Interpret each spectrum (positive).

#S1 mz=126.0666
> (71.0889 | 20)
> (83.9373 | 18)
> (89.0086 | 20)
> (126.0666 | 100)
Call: Best ion formula, uncertain: C5H8N3O+. The spectrum may be mixed. tR 1458 s. Collision energy 40.

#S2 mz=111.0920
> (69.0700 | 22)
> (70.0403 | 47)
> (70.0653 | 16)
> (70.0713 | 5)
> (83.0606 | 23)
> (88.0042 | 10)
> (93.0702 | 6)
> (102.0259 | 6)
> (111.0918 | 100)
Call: Composition C6H11N2+; not identified further. The spectrum may be mixed. tR 1458 s. Collision energy 40.

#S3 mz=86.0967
> (58.0655 | 16) = C3H8N+
> (63.9444 | 8)
> (69.0336 | 14)
> (71.0732 | 65)
> (86.0966 | 100) = C5H12N+ precursor
Call: Composition C5H12N+; not identified further. Confidence 1.00. The spectrum may be mixed. tR 1458 s. Collision energy 40.
Structure candidates for C5H12N [M]+, most likely first: n,n,n-trimethylethenaminium, C=C[N+](C)(C)C: 0.28; 1,1-dimethylazetidin-1-ium, C[N+]1(C)CCC1: 0.05; not listed: 0.67

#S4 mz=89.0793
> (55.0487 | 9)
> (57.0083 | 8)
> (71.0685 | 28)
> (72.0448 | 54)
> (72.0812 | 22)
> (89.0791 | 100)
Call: Mass differences fit H2O to 71.0685. The spectrum may be mixed. tR 1458 s. Collision energy 40.

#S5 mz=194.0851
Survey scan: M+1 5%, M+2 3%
> (72.0809 | 6) = C4H10N+
> (73.0843 | 6)
> (89.0600 | 100) = C4H9O2+
> (107.0704 | 4) = C4H11O3+
> (123.0112 | 3)
> (124.0150 | 2)
> (133.0863 | 25) = C6H13O3+
> (148.0844 | 5)
> (149.0241 | 4)
> (151.0968 | 5)
> (177.1121 | 3)
Call: Best ion formula, uncertain: C7H16NO3S+. Confidence 0.73. tR 1465 s. Collision energy 40.

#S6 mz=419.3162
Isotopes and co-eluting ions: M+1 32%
> (57.0702 | 41) = C4H9+
> (71.0858 | 78) = C5H11+
> (85.1013 | 46) = C6H13+
> (127.1488 | 8) = C9H19+
> (149.0237 | 100) = C8H5O3+
> (188.1825 | 5)
> (214.1656 | 6)
> (228.2158 | 9)
> (274.0921 | 6)
> (304.2072 | 9)
> (304.2421 | 7)
> (319.1485 | 6)
> (344.0657 | 6)
Call: Ion C26H43O4+, likely [M+H]+ of C26H42O4; structure open. Confidence 0.96. tR 1466 s. Collision energy 40.
Structure candidates for C26H42O4 [M+H]+, most likely first: Diisononyl phthalate, CC(C)CCCCCCOC(=O)c1ccccc1C(=O)OCCCCCCC(C)C: 0.30; Bis(3,5,5-trimethylhexyl) phthalate, CC(CCOC(=O)c1ccccc1C(=O)OCCC(C)CC(C)(C)C)CC(C)(C)C: 0.05; bis(2,4-dimethylheptyl) benzene-1,2-dicarboxylate, CCCC(C)CC(C)COC(=O)c1ccccc1C(=O)OCC(C)CC(C)CCC: 0.03; not listed: 0.62

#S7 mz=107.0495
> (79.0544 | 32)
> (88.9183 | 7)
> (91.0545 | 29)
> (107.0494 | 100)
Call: Composition C7H7O+; not identified further. The spectrum may be mixed. tR 1467 s. Collision energy 40.

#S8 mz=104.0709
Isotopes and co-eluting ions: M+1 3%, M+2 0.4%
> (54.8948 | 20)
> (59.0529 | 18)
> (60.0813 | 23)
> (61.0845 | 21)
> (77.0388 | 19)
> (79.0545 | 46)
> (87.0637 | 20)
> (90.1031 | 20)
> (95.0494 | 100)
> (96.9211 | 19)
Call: Best ion formula, uncertain: C4H10NO2+. Some main peaks are unassigned, so the spectrum may be mixed. tR 1468 s. Collision energy 40.

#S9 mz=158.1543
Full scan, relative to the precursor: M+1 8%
> (57.0702 | 7) = C4H9+
> (58.0656 | 9) = C3H8N+
> (69.0337 | 2) = C4H5O+
> (72.0808 | 1) = C4H10N+
> (75.9356 | 3)
> (84.0810 | 3) = C5H10N+
> (93.9461 | 2)
> (95.0857 | 4) = C7H11+
> (102.0916 | 24) = C5H12NO+
> (112.0760 | 18)
> (114.1281 | 1) = C7H16N+
> (116.9619 | 5)
> (123.1170 | 2) = C9H15+
> (134.9728 | 4)
> (134.9842 | 1)
> (140.0709 | 2)
> (140.1068 | 1)
> (158.1543 | 100) = C9H20NO+ precursor
Call: Ion C9H20NO+, likely [M+H]+ of C9H19NO; structure open. Confidence 0.74. tR 1469 s. Collision energy 40.

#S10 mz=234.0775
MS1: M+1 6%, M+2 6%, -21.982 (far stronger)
> (83.0491 | 4) = C5H7O+
> (89.0601 | 2)
> (101.0599 | 4) = C5H9O2+
> (111.0442 | 13) = C6H7O2+
> (112.0735 | 14) = C4H11NNaO+
> (129.0549 | 3) = C6H9O3+
> (144.9933 | 70) = C3H6NaO3S+
> (155.0703 | 14)
> (173.0813 | 21)
> (178.1236 | 4)
> (199.0964 | 2)
> (199.8700 | 2)
> (217.1074 | 53)
> (234.0776 | 100) = C7H17NNaO4S+ precursor
Call: Ion C7H17NNaO4S+, likely [M+Na]+ of C7H17NO4S; structure open. Confidence 0.75. tR 1472 s. Collision energy 40.
Structure candidates for C7H17NO4S [M+Na]+, most likely first: C[N+](C)(CCO)CCCS(=O)(=O)[O-]: 0.35; not listed: 0.65

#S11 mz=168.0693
> (71.0857 | 2)
> (89.0600 | 100) = C4H9O2+
> (98.0601 | 7) = C5H8NO+
> (107.0707 | 4) = C4H11O3+
> (123.0112 | 7) = C3H7O3S+
> (133.0864 | 9)
> (151.0969 | 55)
> (168.0691 | 42) = C5H14NO3S+ precursor
Call: Best ion formula, uncertain: C5H14NO3S+. This spectrum alone may not be enough to confirm it. Confidence 0.77. The spectrum may be mixed. tR 1474 s. Collision energy 40.

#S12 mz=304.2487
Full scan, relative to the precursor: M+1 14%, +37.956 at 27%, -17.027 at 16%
> (55.0544 | 7) = C4H7+
> (69.0701 | 54) = C5H9+
> (91.0545 | 27) = C7H7+
> (111.1171 | 100) = C8H15+
> (118.0623 | 4)
> (199.1692 | 27) = C12H23O2+
> (212.2381 | 5) = C14H30N+
> (217.0094 | 5)
> (245.8094 | 6)
> (268.7366 | 5)
> (296.2409 | 5)
Call: Likely 2,2,4-Trimethyl-1,3-pentadienol diisobutyrate, CC(C)C(=O)OCC(C)(C)C(OC(=O)C(C)C)C(C)C or a close isomer (C16H30O4, [M+NH4]+). Likely class: Carboxylic acids and derivatives. Confidence 0.80. tR 1477 s. Collision energy 40.
Structure candidates for C16H30O4 [M+NH4]+, most likely first: 2,2,4-Trimethyl-1,3-pentadienol diisobutyrate, CC(C)C(=O)OCC(C)(C)C(OC(=O)C(C)C)C(C)C: 0.44; not listed: 0.56

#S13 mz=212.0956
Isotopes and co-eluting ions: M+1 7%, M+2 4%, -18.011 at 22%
> (58.0654 | 23) = C3H8N+
> (59.0493 | 22) = C3H7O+
> (72.0811 | 70) = C4H10N+
> (88.0756 | 16) = C4H10NO+
> (90.0916 | 92) = C4H12NO+
> (95.0855 | 9) = C7H11+
> (125.0071 | 100)
> (141.0000 | 8)
> (170.0636 | 36)
Call: Ion C7H18NO4S+, likely [M+H]+ of C7H17NO4S; structure open. Likely class: Organic sulfonic acids and derivatives. Confidence 0.74. tR 1480 s. Collision energy 40.
Structure candidates for C7H17NO4S [M+H]+, most likely first: C[N+](C)(CCO)CCCS(=O)(=O)[O-]: 0.34; CCN(CCO)CCCS(=O)(=O)O (in silico): 0.04; not listed: 0.62

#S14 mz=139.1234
> (111.0559 | 9)
> (111.0919 | 16) = C6H11N2+
> (139.1234 | 100) = C8H15N2+ precursor
Call: Best ion formula, uncertain: C8H15N2+. Another ion of the same compound would help confirm this. Confidence 0.86. The spectrum may be mixed. tR 1481 s. Collision energy 40.

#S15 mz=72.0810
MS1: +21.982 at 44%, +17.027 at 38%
> (55.0273 | 3)
> (55.0546 | 19) = C4H7+
> (57.0576 | 6)
> (62.5941 | 2)
> (72.0810 | 100) = C4H10N+ precursor
Call: Composition C4H10N+; not identified further. Confidence 1.00. tR 1481 s. Collision energy 40.

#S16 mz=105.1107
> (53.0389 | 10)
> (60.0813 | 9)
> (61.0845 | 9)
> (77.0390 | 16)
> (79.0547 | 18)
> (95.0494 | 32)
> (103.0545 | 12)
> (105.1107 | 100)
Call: Best ion formula, uncertain: C5H14NO+. What was isolated is the M+1 isotope of that ion. The spectrum may be mixed. tR 1483 s. Collision energy 40.

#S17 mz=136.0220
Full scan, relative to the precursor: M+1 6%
> (99.0816 | 1)
> (107.1015 | 1)
> (109.0109 | 5) = C6H5S+
> (136.0220 | 100) = C7H6NS+ precursor
Call: Best ion formula, uncertain: C7H6NS+. Confidence 0.82. tR 1484 s. Collision energy 40.

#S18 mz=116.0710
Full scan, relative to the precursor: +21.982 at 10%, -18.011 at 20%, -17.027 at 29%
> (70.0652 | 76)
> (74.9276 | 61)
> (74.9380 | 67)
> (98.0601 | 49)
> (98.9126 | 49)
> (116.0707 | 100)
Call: Composition C5H10NO2+; not identified further. tR 1487 s. Collision energy 40.

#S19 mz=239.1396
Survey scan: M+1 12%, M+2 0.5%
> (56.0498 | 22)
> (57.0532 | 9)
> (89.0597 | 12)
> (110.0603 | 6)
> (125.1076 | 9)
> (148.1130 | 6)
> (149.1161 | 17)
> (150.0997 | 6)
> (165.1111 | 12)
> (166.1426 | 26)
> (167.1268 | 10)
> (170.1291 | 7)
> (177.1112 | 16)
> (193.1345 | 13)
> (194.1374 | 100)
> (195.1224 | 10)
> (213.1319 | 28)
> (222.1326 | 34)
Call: Best ion formula, uncertain: C12H19N2O3+. This spectrum alone may not be enough to confirm it. Some main peaks are unassigned, so the spectrum may be mixed. tR 1489 s. Collision energy 40.

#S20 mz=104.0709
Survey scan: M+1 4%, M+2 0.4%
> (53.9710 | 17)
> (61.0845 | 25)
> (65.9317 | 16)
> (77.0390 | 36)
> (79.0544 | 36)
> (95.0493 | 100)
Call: Best ion formula, uncertain: C4H10NO2+. Some main peaks are unassigned, so the spectrum may be mixed. tR 1489 s. Collision energy 40.

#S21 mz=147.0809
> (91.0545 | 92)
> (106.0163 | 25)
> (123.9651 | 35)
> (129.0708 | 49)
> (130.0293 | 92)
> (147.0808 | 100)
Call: Ion C10H11O+, likely [M+H]+ of C10H10O; structure open. The spectrum may be mixed. tR 1490 s. Collision energy 40.

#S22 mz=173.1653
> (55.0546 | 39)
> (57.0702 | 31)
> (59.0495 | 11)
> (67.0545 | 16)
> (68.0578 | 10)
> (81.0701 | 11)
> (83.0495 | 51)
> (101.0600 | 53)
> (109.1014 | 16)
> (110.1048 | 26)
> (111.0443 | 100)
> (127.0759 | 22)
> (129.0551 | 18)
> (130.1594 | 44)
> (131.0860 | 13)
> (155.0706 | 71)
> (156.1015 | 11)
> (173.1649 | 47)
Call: Ion C9H21N2O+, likely [M+H]+ of C9H20N2O; structure open. The spectrum may be mixed. tR 1491 s. Collision energy 40.

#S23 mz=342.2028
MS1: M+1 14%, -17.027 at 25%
> (58.0650 | 8) = C3H8N+
> (59.9396 | 10)
> (86.0602 | 29) = C4H8NO+
> (104.0710 | 100) = C4H10NO2+
Call: Best ion formula, uncertain: C16H28N3O5+. Confidence 0.80. tR 1491 s. Collision energy 40.

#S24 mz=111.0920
> (55.0546 | 10) = C4H7+
> (56.0499 | 6) = C3H6N+
> (69.0700 | 25) = C5H9+
> (70.0402 | 58)
> (70.0654 | 14) = C4H8N+
> (83.0608 | 30) = C4H7N2+
> (93.0696 | 6)
> (111.0918 | 100) = C6H11N2+ precursor
Call: Composition C6H11N2+; not identified further. Confidence 0.99. The spectrum may be mixed. tR 1491 s. Collision energy 40.

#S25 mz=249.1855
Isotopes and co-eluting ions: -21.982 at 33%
> (76.9831 | 6)
> (118.0778 | 12) = C9H10+•
> (123.0800 | 5) = C8H11O+
> (133.0648 | 13) = C9H9O+
> (150.0680 | 10) = C9H10O2+•
> (153.0801 | 5)
> (161.0965 | 100) = C11H13O+
> (176.1189 | 9)
> (249.1861 | 22) = C16H25O2+ precursor
Call: Ion C16H25O2+, likely [M+H]+ of C16H24O2; structure open. Confidence 0.75. tR 1493 s. Collision energy 40.

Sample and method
Instrument: Thermo Q Exactive HF-X Orbitrap
Study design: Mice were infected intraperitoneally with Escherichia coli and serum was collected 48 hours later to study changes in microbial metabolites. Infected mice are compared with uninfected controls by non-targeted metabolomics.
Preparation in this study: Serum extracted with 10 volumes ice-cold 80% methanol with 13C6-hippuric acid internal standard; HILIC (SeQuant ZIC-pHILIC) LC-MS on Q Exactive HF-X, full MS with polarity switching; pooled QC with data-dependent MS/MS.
Method: positive ion data-dependent MS/MS
Run type: pooled QC
Run details: chromatography: HILIC; SeQuant ZIC- pHILIC (150 x 2.1mm,5um); material: Blood (serum)
Study: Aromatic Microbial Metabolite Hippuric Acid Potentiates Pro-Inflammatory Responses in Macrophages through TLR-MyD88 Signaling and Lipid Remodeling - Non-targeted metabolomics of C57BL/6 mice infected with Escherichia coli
